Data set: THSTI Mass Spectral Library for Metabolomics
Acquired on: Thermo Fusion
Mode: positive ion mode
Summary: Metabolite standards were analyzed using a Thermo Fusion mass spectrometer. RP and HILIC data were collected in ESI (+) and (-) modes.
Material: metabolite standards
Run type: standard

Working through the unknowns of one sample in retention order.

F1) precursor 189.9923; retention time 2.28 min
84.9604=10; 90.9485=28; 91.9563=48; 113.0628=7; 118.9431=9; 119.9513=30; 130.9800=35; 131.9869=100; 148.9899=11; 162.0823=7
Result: Likely inorganic or metal-containing ion. (p = 0.80)

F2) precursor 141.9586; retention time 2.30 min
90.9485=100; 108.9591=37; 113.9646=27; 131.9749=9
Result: Likely inorganic or metal-containing ion. (p = 0.80)

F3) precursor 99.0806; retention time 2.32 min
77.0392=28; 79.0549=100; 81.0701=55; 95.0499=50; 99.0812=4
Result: Likely formula C6H10O ([M+H]+, ion C6H11O+).
